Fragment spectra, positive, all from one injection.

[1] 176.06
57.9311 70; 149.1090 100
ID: Reads as inorganic or metal-containing ion. This scan alone may not settle the call. (p = 0.78). RT = 1074 s

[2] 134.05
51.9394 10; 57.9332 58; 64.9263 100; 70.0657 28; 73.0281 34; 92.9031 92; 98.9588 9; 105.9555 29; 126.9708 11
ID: Reads as inorganic or metal-containing ion. (p = 0.80). RT = 1075 s

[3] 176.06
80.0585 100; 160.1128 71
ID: Reads as inorganic or metal-containing ion. This scan alone may not settle the call. (p = 0.78). RT = 1077 s

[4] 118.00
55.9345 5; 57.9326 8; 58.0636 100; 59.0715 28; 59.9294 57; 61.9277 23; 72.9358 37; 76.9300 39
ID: Reads as inorganic or metal-containing ion. This scan alone may not settle the call. (p = 0.78). RT = 1078 s

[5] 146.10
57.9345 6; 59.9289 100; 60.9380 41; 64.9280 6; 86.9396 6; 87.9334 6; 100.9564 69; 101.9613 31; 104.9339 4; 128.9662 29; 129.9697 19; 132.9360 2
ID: Reads as inorganic or metal-containing ion. (p = 0.80). RT = 1080 s

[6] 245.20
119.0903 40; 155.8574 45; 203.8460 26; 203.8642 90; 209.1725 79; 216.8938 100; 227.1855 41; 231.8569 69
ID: Reads as inorganic or metal-containing ion. This scan alone may not settle the call. (p = 0.78). RT = 1081 s

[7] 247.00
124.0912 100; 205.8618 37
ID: Reads as inorganic or metal-containing ion. This scan alone may not settle the call. (p = 0.78). RT = 1081 s

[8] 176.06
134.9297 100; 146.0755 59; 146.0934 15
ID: Reads as inorganic or metal-containing ion. This scan alone may not settle the call. (p = 0.78). RT = 1081 s

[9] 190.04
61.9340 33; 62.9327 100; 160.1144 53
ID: Reads as inorganic or metal-containing ion. This scan alone may not settle the call. (p = 0.78). RT = 1082 s

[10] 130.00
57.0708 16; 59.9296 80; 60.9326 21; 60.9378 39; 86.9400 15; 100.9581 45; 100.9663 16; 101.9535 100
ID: Reads as inorganic or metal-containing ion. (p = 0.80). RT = 1083 s

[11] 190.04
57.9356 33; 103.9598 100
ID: Reads as inorganic or metal-containing ion. This scan alone may not settle the call. (p = 0.78). RT = 1084 s

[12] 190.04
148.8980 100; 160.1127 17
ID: Reads as inorganic or metal-containing ion. This scan alone may not settle the call. (p = 0.78). RT = 1086 s

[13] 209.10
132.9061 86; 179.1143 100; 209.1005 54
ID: Reads as inorganic or metal-containing ion. This scan alone may not settle the call. (p = 0.78). RT = 1090 s

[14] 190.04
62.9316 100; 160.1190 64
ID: Reads as inorganic or metal-containing ion. This scan alone may not settle the call. (p = 0.78). RT = 1093 s

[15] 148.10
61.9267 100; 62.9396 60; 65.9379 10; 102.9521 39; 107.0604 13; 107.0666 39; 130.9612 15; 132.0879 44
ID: Reads as inorganic or metal-containing ion. This scan alone may not settle the call. (p = 0.78). RT = 1094 s

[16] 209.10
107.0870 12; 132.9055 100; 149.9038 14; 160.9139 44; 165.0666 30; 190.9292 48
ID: Reads as inorganic or metal-containing ion. This scan alone may not settle the call. (p = 0.78). RT = 1095 s

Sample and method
Instrument: ABI Sciex 5600 TripleTOF
Run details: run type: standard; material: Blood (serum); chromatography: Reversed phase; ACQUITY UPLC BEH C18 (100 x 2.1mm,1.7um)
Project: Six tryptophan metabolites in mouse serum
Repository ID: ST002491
